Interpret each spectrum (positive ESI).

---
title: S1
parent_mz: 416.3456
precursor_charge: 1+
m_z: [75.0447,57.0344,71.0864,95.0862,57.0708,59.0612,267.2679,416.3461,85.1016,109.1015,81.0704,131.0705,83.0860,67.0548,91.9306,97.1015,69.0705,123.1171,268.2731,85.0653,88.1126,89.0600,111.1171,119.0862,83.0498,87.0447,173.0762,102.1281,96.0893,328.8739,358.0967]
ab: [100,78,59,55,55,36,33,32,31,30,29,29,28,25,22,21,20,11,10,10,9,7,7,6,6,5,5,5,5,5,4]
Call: Tentative composition C24H47O5+. It comes off at 6.1 min.

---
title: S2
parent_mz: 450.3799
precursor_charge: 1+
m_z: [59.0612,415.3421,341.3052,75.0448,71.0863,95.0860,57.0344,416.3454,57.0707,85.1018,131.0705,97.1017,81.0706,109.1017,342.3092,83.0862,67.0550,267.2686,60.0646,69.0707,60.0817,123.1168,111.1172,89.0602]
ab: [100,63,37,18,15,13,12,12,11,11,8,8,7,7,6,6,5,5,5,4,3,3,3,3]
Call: Tentative composition C24H52NO6+. (p = 0.74). It comes off at 6.1 min.
Assigned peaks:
- 57.0344 C3H5O+
- 57.0707 C4H9+
- 67.0550 C5H7+
- 69.0707 C5H9+
- 71.0863 C5H11+
- 75.0448 C3H7O2+
- 81.0706 C6H9+
- 83.0862 C6H11+
- 85.1018 C6H13+
- 95.0860 C7H11+
- 97.1017 C7H13+
- 109.1017 C8H13+
- 131.0705 C6H11O3+
- 341.3052 C21H41O3+
- 415.3421 C24H47O5+
Possible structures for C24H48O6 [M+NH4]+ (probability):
- 3-(2,3-Dihydroxypropoxy)-2-hydroxypropyl stearate, CCCCCCCCCCCCCCCCCC(=O)OCC(O)COCC(O)CO (0.33)
- CCCCCCCCCCCCCCCCCC(=O)OC(CO)COCC(O)CO (0.04)
- CC(C)CCCCCCCCCCCCCCC(=O)OCC(O)COCC(O)CO (0.03)
- something else (0.60)

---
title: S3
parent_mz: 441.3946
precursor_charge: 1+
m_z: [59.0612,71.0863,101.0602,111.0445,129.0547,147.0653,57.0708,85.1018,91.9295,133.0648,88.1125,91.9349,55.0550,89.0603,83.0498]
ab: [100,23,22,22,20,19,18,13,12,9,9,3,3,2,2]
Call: Ion C27H53O4+, likely [M+H]+ of C27H52O4; structure open. Likely class: Fatty Acyls. (p = 0.89). It comes off at 6.1 min.
Assigned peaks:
- 57.0708 C4H9+
- 71.0863 C5H11+
- 85.1018 C6H13+
- 101.0602 C5H9O2+
- 111.0445 C6H7O2+
- 129.0547 C6H9O3+
- 133.0648 C9H9O+
- 147.0653 C6H11O4+
Possible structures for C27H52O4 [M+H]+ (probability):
- CCCCCCCCCCCCCOC(=O)CCCCC(=O)OCCCCCCCC (in silico) (0.14)
- something else (0.86)

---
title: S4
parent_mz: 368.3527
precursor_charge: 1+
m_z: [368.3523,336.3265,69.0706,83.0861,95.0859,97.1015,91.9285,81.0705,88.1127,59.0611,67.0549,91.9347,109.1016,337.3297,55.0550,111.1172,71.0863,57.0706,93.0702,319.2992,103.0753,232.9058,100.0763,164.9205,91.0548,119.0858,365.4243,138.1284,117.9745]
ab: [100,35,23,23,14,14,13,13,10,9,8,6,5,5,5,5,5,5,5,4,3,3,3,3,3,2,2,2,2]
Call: Ion C23H46NO2+, likely [M+H]+ of C23H45NO2; structure open. A better scan would help confirm this. (p = 0.86). It comes off at 6.1 min.
Assigned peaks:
- 55.0550 C4H7+
- 57.0706 C4H9+
- 67.0549 C5H7+
- 69.0706 C5H9+
- 71.0863 C5H11+
- 81.0705 C6H9+
- 83.0861 C6H11+
- 88.1127 C5H14N+
- 91.0548 C7H7+
- 93.0702 C7H9+
- 95.0859 C7H11+
- 97.1015 C7H13+
- 100.0763 C5H10NO+
- 103.0753 C5H11O2+
- 109.1016 C8H13+
- 111.1172 C8H15+
- 119.0858 C9H11+
- 138.1284 C9H16N+
- 319.2992 C22H39O+
- 336.3265 C22H42NO+
- 368.3523 C23H46NO2+ (precursor)

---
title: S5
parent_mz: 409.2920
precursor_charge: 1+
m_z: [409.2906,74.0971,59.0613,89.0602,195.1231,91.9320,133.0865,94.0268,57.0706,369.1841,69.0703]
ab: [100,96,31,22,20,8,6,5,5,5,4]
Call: Fragments with one fitting formula: 89.0602 C4H9O2+, 74.0971 C4H12N+, 59.0613 C2H7N2+, 57.0706 C4H9+. It comes off at 6.1 min.

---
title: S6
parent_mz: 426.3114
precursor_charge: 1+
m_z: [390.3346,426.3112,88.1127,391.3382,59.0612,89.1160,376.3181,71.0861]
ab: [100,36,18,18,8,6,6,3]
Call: Losses from the precursor: HCl to 390.3346. Fragments with one fitting formula: 88.1127 C5H14N+, 59.0612 C2H7N2+. It comes off at 6.1 min.

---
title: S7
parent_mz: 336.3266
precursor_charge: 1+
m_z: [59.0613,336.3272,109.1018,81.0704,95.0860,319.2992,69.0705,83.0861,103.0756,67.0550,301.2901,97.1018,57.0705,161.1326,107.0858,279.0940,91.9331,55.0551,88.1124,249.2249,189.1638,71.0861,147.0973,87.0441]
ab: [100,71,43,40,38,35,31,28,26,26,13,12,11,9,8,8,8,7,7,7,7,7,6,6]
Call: Composition C22H42NO+; not identified further. A better scan would help confirm this. (p = 0.97). It comes off at 6.1 min.
Assigned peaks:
- 55.0551 C4H7+
- 57.0705 C4H9+
- 67.0550 C5H7+
- 69.0705 C5H9+
- 71.0861 C5H11+
- 81.0704 C6H9+
- 83.0861 C6H11+
- 88.1124 C5H14N+
- 95.0860 C7H11+
- 97.1018 C7H13+
- 107.0858 C8H11+
- 109.1018 C8H13+
- 161.1326 C12H17+
- 301.2901 C22H37+
- 319.2992 C22H39O+
- 336.3272 C22H42NO+ (precursor)

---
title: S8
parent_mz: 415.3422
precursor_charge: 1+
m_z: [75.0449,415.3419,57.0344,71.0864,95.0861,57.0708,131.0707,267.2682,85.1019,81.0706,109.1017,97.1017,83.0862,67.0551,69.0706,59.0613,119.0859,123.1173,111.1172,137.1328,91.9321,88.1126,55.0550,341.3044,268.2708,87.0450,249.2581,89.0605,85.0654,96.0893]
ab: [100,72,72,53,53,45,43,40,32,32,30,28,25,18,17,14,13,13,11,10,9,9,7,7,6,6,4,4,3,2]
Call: Ion C24H47O5+, likely [M+H]+ of C24H46O5; structure open. Likely class: Glycerolipids. (p = 0.81). It comes off at 6.1 min.
Assigned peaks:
- 55.0550 C4H7+
- 57.0344 C3H5O+
- 57.0708 C4H9+
- 67.0551 C5H7+
- 69.0706 C5H9+
- 71.0864 C5H11+
- 75.0449 C3H7O2+
- 81.0706 C6H9+
- 83.0862 C6H11+
- 85.1019 C6H13+
- 87.0450 C4H7O2+
- 95.0861 C7H11+
- 97.1017 C7H13+
- 109.1017 C8H13+
- 111.1172 C8H15+
- 119.0859 C9H11+
- 123.1173 C9H15+
- 131.0707 C6H11O3+
- 137.1328 C10H17+
- 249.2581 C18H33+
- 267.2682 C18H35O+
- 341.3044 C21H41O3+
- 415.3419 C24H47O5+ (precursor)
Possible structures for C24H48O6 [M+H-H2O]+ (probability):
- 3-(2,3-Dihydroxypropoxy)-2-hydroxypropyl stearate, CCCCCCCCCCCCCCCCCC(=O)OCC(O)COCC(O)CO (0.11)
- [2-(2,3-dihydroxypropoxy)-3-hydroxypropyl] octadecanoate, CCCCCCCCCCCCCCCCCC(=O)OCC(CO)OCC(O)CO (0.03)
- something else (0.86)

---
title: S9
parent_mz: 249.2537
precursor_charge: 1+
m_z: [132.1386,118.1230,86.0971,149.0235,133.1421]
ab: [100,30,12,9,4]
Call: Fragments with one fitting formula: 132.1386 C7H18NO+, 118.1230 C6H16NO+. It comes off at 6.1 min.

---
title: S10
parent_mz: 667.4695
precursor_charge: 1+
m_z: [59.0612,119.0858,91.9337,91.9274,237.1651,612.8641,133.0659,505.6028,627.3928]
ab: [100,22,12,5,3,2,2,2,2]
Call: Tentative composition C40H63N2O6+. Another ion of the same compound would help confirm this. (p = 0.63). It comes off at 6.0 min.
Assigned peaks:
- 59.0612 C2H7N2+
- 119.0858 C9H11+

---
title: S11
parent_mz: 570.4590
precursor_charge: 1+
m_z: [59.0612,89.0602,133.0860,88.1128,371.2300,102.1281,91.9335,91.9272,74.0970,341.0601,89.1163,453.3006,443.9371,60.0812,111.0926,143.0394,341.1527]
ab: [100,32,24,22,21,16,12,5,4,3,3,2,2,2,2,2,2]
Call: Fragments with one fitting formula: 102.1281 C6H16N+, 89.0602 C4H9O2+, 88.1128 C5H14N+, 59.0612 C2H7N2+. It comes off at 5.9 min.

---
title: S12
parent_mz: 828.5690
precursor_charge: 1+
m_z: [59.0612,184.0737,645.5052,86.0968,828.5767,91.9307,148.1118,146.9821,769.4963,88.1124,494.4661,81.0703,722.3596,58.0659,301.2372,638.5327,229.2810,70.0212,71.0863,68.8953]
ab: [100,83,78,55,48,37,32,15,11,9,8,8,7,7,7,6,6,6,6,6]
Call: Tentative composition C43H84NNaO10P+. Another ion of the same compound would help confirm this. (p = 0.79). It comes off at 6.0 min.
Assigned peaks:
- 58.0659 C3H8N+
- 71.0863 C5H11+
- 81.0703 C6H9+
- 86.0968 C5H12N+
- 88.1124 C5H14N+
- 146.9821 C2H5NaO4P+
- 148.1118 C10H14N+
- 301.2372 C17H33O4+
- 828.5767 C43H84NNaO10P+ (precursor)

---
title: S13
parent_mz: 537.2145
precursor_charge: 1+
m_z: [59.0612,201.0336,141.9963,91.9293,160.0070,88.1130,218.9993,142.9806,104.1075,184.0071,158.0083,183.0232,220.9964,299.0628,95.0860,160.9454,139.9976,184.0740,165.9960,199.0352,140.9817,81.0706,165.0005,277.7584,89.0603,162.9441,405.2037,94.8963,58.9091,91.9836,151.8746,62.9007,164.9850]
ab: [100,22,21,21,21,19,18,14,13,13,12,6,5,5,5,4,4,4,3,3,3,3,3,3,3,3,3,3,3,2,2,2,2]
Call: Fragments with one fitting formula: 104.1075 C5H14NO+, 88.1130 C5H14N+, 59.0612 C2H7N2+. It comes off at 6.0 min.

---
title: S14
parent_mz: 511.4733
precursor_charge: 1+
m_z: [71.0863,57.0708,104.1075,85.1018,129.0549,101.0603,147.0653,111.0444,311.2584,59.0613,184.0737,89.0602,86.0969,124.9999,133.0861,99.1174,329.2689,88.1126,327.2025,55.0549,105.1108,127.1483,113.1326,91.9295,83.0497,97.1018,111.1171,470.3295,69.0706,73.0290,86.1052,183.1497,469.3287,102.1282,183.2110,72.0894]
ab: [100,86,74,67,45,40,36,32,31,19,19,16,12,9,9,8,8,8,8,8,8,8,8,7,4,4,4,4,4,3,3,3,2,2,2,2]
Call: Fragments with one fitting formula: 127.1483 C9H19+, 113.1326 C8H17+, 104.1075 C5H14NO+, 99.1174 C7H15+, 89.0602 C4H9O2+, 88.1126 C5H14N+, 86.0969 C5H12N+, 85.1018 C6H13+, 71.0863 C5H11+, 59.0613 C2H7N2+, 57.0708 C4H9+, 55.0549 C4H7+. It comes off at 6.0 min.

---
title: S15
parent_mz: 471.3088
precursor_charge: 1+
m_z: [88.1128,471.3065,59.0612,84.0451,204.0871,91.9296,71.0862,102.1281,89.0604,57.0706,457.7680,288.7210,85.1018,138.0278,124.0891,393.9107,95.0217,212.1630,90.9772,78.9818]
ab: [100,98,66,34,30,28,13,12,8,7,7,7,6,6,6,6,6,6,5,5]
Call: Tentative composition C24H48KO6+. Another ion of the same compound would help confirm this. Some main peaks are unassigned, so the spectrum may be mixed. It comes off at 6.1 min.

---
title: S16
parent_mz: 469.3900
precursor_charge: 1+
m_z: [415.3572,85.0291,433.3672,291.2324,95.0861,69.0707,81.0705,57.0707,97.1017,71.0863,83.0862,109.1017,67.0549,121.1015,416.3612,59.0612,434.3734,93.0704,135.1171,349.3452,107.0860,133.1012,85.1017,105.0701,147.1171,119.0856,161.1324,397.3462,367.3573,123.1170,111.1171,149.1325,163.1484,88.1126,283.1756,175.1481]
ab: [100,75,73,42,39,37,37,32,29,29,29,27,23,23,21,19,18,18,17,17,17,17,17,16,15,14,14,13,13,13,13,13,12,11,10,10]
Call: Tentative composition C28H53O5+. (p = 0.74). It comes off at 6.0 min.
Assigned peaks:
- 57.0707 C4H9+
- 67.0549 C5H7+
- 69.0707 C5H9+
- 71.0863 C5H11+
- 81.0705 C6H9+
- 83.0862 C6H11+
- 85.0291 C4H5O2+
- 85.1017 C6H13+
- 93.0704 C7H9+
- 95.0861 C7H11+
- 97.1017 C7H13+
- 105.0701 C8H9+
- 107.0860 C8H11+
- 109.1017 C8H13+
- 111.1171 C8H15+
- 119.0856 C9H11+
- 121.1015 C9H13+
- 123.1170 C9H15+
- 133.1012 C10H13+
- 135.1171 C10H15+
- 147.1171 C11H15+
- 149.1325 C11H17+
- 161.1324 C12H17+
- 163.1484 C12H19+
- 175.1481 C13H19+
- 367.3573 C24H47O2+
- 397.3462 C28H45O+
- 415.3572 C28H47O2+
- 433.3672 C28H49O3+

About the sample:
Organism: Homo sapiens
Instrument: Q-Exactive
Preparation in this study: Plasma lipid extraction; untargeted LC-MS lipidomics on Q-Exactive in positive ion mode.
Material: plasma
Clinical group: normal control
Method: positive mode LC-MS, Q-Exactive
Title: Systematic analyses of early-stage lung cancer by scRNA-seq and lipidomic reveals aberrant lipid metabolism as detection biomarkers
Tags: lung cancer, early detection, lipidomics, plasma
